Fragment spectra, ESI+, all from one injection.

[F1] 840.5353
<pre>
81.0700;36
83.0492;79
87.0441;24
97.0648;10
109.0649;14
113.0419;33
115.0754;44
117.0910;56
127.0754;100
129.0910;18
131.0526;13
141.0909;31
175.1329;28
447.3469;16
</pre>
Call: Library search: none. Formula: undetermined. By mass alone: 141.0909 C8H13O2+, 129.0910 C7H13O2+, 127.0754 C7H11O2+, 117.0910 C6H13O2+, 115.0754 C6H11O2+, 109.0649 C7H9O+, 97.0648 C6H9O+, 87.0441 C4H7O2+, 83.0492 C5H7O+, 81.0700 C6H9+. Retention time: 7.5 min.

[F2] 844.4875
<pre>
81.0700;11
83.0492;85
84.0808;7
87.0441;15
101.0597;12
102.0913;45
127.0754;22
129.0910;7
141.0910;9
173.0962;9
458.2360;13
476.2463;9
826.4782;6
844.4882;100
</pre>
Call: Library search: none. Formula: undetermined. By mass alone: 141.0910 C8H13O2+, 129.0910 C7H13O2+, 127.0754 C7H11O2+, 102.0913 C5H12NO+, 101.0597 C5H9O2+, 87.0441 C4H7O2+, 84.0808 C5H10N+, 83.0492 C5H7O+, 81.0700 C6H9+. Retention time: 7.4 min.

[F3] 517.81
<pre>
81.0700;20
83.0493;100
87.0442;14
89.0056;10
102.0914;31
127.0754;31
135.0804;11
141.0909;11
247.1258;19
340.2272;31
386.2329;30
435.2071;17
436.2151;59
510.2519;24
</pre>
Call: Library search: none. Formula: undetermined. By mass alone: 141.0909 C8H13O2+, 135.0804 C9H11O+, 127.0754 C7H11O2+, 102.0914 C5H12NO+, 87.0442 C4H7O2+, 83.0493 C5H7O+, 81.0700 C6H9+. Retention time: 7.6 min.

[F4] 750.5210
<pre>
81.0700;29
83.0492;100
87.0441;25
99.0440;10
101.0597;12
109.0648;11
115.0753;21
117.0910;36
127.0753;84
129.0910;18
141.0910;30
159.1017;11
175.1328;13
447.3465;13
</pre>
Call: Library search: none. Formula: undetermined. By mass alone: 159.1017 C8H15O3+, 141.0910 C8H13O2+, 129.0910 C7H13O2+, 127.0753 C7H11O2+, 117.0910 C6H13O2+, 115.0753 C6H11O2+, 109.0648 C7H9O+, 101.0597 C5H9O2+, 99.0440 C5H7O2+, 87.0441 C4H7O2+, 83.0492 C5H7O+, 81.0700 C6H9+. Retention time: 7.5 min.

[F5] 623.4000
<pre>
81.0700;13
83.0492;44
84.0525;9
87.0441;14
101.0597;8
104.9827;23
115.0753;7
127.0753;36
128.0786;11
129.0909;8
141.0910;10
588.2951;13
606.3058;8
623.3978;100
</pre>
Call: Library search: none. Formula: undetermined. By mass alone: 141.0910 C8H13O2+, 129.0909 C7H13O2+, 127.0753 C7H11O2+, 115.0753 C6H11O2+, 101.0597 C5H9O2+, 87.0441 C4H7O2+, 83.0492 C5H7O+, 81.0700 C6H9+. Retention time: 7.5 min.

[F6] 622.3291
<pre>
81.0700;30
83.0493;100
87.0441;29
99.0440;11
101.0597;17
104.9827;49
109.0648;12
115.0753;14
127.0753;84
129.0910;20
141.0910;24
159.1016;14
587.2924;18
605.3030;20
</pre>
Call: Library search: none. Formula: undetermined. By mass alone: 159.1016 C8H15O3+, 141.0910 C8H13O2+, 129.0910 C7H13O2+, 127.0753 C7H11O2+, 115.0753 C6H11O2+, 109.0648 C7H9O+, 101.0597 C5H9O2+, 99.0440 C5H7O2+, 87.0441 C4H7O2+, 83.0493 C5H7O+, 81.0700 C6H9+. Retention time: 7.5 min.

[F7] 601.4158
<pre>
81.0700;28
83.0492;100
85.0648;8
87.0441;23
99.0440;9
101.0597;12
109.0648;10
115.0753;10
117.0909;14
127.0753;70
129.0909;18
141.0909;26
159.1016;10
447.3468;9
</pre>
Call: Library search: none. Formula: undetermined. By mass alone: 159.1016 C8H15O3+, 141.0909 C8H13O2+, 129.0909 C7H13O2+, 127.0753 C7H11O2+, 117.0909 C6H13O2+, 115.0753 C6H11O2+, 109.0648 C7H9O+, 101.0597 C5H9O2+, 99.0440 C5H7O2+, 87.0441 C4H7O2+, 85.0648 C5H9O+, 83.0492 C5H7O+, 81.0700 C6H9+. Retention time: 7.4 min.

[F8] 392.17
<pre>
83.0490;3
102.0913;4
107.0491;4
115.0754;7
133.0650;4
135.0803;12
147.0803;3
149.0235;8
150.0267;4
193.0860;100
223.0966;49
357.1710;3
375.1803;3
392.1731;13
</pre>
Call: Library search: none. Formula: undetermined. By mass alone: 135.0803 C9H11O+, 115.0754 C6H11O2+. Retention time: 7.6 min.

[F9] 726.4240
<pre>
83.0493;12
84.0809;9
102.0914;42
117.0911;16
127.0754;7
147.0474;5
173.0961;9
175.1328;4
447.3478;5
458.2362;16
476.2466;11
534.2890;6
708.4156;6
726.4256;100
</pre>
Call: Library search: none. Formula: undetermined. By mass alone: 127.0754 C7H11O2+, 117.0911 C6H13O2+, 102.0914 C5H12NO+, 84.0809 C5H10N+, 83.0493 C5H7O+. Commonly read as 84.0809 (lysine or pipecolate immonium), though other structures fit. Retention time: 7.7 min.

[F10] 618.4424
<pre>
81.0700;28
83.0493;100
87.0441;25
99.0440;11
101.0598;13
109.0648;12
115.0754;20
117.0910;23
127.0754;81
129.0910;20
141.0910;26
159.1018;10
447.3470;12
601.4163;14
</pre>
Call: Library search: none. Formula: undetermined. By mass alone: 159.1018 C8H15O3+, 141.0910 C8H13O2+, 129.0910 C7H13O2+, 127.0754 C7H11O2+, 117.0910 C6H13O2+, 115.0754 C6H11O2+, 109.0648 C7H9O+, 101.0598 C5H9O2+, 99.0440 C5H7O2+, 87.0441 C4H7O2+, 83.0493 C5H7O+, 81.0700 C6H9+. Retention time: 7.5 min.

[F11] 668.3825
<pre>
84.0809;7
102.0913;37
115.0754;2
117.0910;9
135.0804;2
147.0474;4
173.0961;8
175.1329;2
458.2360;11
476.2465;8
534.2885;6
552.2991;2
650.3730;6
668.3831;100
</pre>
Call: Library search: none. Formula: undetermined. By mass alone: 135.0804 C9H11O+, 117.0910 C6H13O2+, 115.0754 C6H11O2+, 102.0913 C5H12NO+, 84.0809 C5H10N+. Commonly read as 84.0809 (lysine or pipecolate immonium), though other structures fit. Retention time: 7.4 min.

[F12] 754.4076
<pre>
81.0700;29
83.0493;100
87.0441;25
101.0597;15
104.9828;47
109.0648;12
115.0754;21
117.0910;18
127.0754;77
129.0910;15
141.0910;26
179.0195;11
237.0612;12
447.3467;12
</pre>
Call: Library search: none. Formula: undetermined. By mass alone: 141.0910 C8H13O2+, 129.0910 C7H13O2+, 127.0754 C7H11O2+, 117.0910 C6H13O2+, 115.0754 C6H11O2+, 109.0648 C7H9O+, 101.0597 C5H9O2+, 87.0441 C4H7O2+, 83.0493 C5H7O+, 81.0700 C6H9+. Retention time: 7.5 min.

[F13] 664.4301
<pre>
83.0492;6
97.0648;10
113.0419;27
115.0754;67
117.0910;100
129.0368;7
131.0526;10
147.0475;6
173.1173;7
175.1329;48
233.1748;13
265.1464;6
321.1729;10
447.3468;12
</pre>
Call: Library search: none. Formula: undetermined. By mass alone: 173.1173 C9H17O3+, 117.0910 C6H13O2+, 115.0754 C6H11O2+, 97.0648 C6H9O+, 83.0492 C5H7O+. Retention time: 7.5 min.

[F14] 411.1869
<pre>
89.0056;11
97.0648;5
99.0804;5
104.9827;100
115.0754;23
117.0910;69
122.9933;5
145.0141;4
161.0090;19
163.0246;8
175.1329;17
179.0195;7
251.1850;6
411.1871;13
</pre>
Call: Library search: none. Formula: undetermined. By mass alone: 117.0910 C6H13O2+, 115.0754 C6H11O2+, 99.0804 C6H11O+, 97.0648 C6H9O+. Retention time: 7.4 min.

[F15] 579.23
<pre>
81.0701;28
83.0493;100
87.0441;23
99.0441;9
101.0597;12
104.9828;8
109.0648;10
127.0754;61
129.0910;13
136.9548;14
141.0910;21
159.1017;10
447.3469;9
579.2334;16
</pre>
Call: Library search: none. Formula: undetermined. By mass alone: 159.1017 C8H15O3+, 141.0910 C8H13O2+, 129.0910 C7H13O2+, 127.0754 C7H11O2+, 109.0648 C7H9O+, 101.0597 C5H9O2+, 99.0441 C5H7O2+, 87.0441 C4H7O2+, 83.0493 C5H7O+, 81.0701 C6H9+. Retention time: 7.4 min.

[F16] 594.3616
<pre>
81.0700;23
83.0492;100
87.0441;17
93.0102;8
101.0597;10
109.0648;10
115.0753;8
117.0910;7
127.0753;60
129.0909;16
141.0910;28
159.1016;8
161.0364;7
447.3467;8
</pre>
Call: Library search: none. Formula: undetermined. By mass alone: 159.1016 C8H15O3+, 141.0910 C8H13O2+, 129.0909 C7H13O2+, 127.0753 C7H11O2+, 117.0910 C6H13O2+, 115.0753 C6H11O2+, 109.0648 C7H9O+, 101.0597 C5H9O2+, 87.0441 C4H7O2+, 83.0492 C5H7O+, 81.0700 C6H9+. Retention time: 7.5 min.

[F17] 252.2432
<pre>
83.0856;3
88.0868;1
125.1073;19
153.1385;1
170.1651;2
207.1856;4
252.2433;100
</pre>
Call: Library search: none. Formula: undetermined. By mass alone: 170.1651 C9H20N3+, 153.1385 C9H17N2+, 125.1073 C7H13N2+, 83.0856 C6H11+. Retention time: 7.5 min.

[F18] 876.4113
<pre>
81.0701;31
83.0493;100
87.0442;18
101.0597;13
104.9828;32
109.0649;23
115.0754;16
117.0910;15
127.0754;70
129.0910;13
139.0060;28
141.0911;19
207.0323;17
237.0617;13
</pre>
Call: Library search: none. Formula: undetermined. By mass alone: 141.0911 C8H13O2+, 129.0910 C7H13O2+, 127.0754 C7H11O2+, 117.0910 C6H13O2+, 115.0754 C6H11O2+, 109.0649 C7H9O+, 101.0597 C5H9O2+, 87.0442 C4H7O2+, 83.0493 C5H7O+, 81.0701 C6H9+. Retention time: 7.3 min.

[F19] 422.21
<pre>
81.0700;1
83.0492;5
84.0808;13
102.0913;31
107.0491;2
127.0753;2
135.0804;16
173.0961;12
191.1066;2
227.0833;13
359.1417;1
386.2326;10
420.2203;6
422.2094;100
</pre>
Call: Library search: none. Formula: undetermined. By mass alone: 135.0804 C9H11O+, 127.0753 C7H11O2+, 107.0491 C7H7O+, 102.0913 C5H12NO+, 84.0808 C5H10N+, 83.0492 C5H7O+. Commonly read as 84.0808 (lysine or pipecolate immonium), though other structures fit. Retention time: 7.4 min.

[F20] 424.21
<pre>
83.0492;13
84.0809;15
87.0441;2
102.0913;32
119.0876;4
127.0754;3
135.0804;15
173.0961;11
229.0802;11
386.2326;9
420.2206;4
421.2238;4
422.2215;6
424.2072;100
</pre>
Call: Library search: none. Formula: undetermined. By mass alone: 135.0804 C9H11O+, 127.0754 C7H11O2+, 102.0913 C5H12NO+, 87.0441 C4H7O2+, 84.0809 C5H10N+, 83.0492 C5H7O+. Commonly read as 84.0809 (lysine or pipecolate immonium), though other structures fit. Retention time: 7.4 min.

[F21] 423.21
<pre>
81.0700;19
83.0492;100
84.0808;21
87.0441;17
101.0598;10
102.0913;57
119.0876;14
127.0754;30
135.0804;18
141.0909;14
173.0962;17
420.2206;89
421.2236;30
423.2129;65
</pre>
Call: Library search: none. Formula: undetermined. By mass alone: 141.0909 C8H13O2+, 135.0804 C9H11O+, 127.0754 C7H11O2+, 102.0913 C5H12NO+, 101.0598 C5H9O2+, 87.0441 C4H7O2+, 84.0808 C5H10N+, 83.0492 C5H7O+, 81.0700 C6H9+. Commonly read as 84.0808 (lysine or pipecolate immonium), though other structures fit. Retention time: 7.4 min.

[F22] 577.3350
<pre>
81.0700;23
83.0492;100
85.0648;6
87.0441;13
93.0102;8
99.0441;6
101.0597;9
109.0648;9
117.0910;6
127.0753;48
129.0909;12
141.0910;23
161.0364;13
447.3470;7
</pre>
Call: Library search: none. Formula: undetermined. By mass alone: 141.0910 C8H13O2+, 129.0909 C7H13O2+, 127.0753 C7H11O2+, 117.0910 C6H13O2+, 109.0648 C7H9O+, 101.0597 C5H9O2+, 99.0441 C5H7O2+, 87.0441 C4H7O2+, 85.0648 C5H9O+, 83.0492 C5H7O+, 81.0700 C6H9+. Retention time: 7.4 min.

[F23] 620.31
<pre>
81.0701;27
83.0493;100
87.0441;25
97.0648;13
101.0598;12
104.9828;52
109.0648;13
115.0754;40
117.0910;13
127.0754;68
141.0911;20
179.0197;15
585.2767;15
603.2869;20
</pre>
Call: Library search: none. Formula: undetermined. By mass alone: 141.0911 C8H13O2+, 127.0754 C7H11O2+, 117.0910 C6H13O2+, 115.0754 C6H11O2+, 109.0648 C7H9O+, 101.0598 C5H9O2+, 97.0648 C6H9O+, 87.0441 C4H7O2+, 83.0493 C5H7O+, 81.0701 C6H9+. Retention time: 7.7 min.

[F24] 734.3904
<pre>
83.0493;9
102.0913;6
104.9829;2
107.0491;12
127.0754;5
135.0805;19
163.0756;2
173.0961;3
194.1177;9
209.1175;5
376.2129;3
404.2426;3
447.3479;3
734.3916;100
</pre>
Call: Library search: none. Formula: undetermined. By mass alone: 135.0805 C9H11O+, 127.0754 C7H11O2+, 107.0491 C7H7O+, 102.0913 C5H12NO+, 83.0493 C5H7O+. Retention time: 7.6 min.

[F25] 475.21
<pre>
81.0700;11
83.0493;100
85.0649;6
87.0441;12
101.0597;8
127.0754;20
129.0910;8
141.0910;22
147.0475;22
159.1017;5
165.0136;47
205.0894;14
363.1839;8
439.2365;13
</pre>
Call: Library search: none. Formula: undetermined. By mass alone: 159.1017 C8H15O3+, 141.0910 C8H13O2+, 129.0910 C7H13O2+, 127.0754 C7H11O2+, 101.0597 C5H9O2+, 87.0441 C4H7O2+, 85.0649 C5H9O+, 83.0493 C5H7O+, 81.0700 C6H9+. Retention time: 7.6 min.

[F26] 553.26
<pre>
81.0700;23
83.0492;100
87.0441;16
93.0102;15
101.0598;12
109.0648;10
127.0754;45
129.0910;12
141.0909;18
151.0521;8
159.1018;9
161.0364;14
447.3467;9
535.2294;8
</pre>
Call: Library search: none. Formula: undetermined. By mass alone: 159.1018 C8H15O3+, 141.0909 C8H13O2+, 129.0910 C7H13O2+, 127.0754 C7H11O2+, 109.0648 C7H9O+, 101.0598 C5H9O2+, 87.0441 C4H7O2+, 83.0492 C5H7O+, 81.0700 C6H9+. Retention time: 7.6 min.

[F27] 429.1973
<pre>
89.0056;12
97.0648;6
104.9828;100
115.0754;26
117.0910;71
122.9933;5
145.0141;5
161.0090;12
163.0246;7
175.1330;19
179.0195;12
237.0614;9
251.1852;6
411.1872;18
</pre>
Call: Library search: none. Formula: undetermined. By mass alone: 117.0910 C6H13O2+, 115.0754 C6H11O2+, 97.0648 C6H9O+. Retention time: 7.3 min.

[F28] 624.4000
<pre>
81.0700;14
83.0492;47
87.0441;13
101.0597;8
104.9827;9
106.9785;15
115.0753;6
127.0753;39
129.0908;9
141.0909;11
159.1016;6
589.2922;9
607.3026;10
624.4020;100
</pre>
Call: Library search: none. Formula: undetermined. By mass alone: 159.1016 C8H15O3+, 141.0909 C8H13O2+, 129.0908 C7H13O2+, 127.0753 C7H11O2+, 115.0753 C6H11O2+, 101.0597 C5H9O2+, 87.0441 C4H7O2+, 83.0492 C5H7O+, 81.0700 C6H9+. Retention time: 7.4 min.

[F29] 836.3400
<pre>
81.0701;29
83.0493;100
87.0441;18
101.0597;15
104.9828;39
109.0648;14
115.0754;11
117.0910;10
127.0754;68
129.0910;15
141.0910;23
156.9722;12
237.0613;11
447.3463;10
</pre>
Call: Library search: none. Formula: undetermined. By mass alone: 141.0910 C8H13O2+, 129.0910 C7H13O2+, 127.0754 C7H11O2+, 117.0910 C6H13O2+, 115.0754 C6H11O2+, 109.0648 C7H9O+, 101.0597 C5H9O2+, 87.0441 C4H7O2+, 83.0493 C5H7O+, 81.0701 C6H9+. Retention time: 7.6 min.

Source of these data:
Source given for the study: environmental samples
MS platform: Q Exactive
Study design: Coral reef dissolved organic matter was extracted from incubation experiments in Hawaii and analysed by untargeted LC-MS/MS. The design likely compares incubations with different benthic organisms and water sources.
Preparation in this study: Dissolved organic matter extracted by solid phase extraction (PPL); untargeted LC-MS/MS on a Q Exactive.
Sample metadata: setting: coral reef incubation experiment; material: coral reef dissolved organic matter (PPL extract); extract: solid phase extraction PPL
Dataset: Coral reef DOM - REACTOME Hawaii 2017
Keywords: Coral, Incubation, Marine DOM
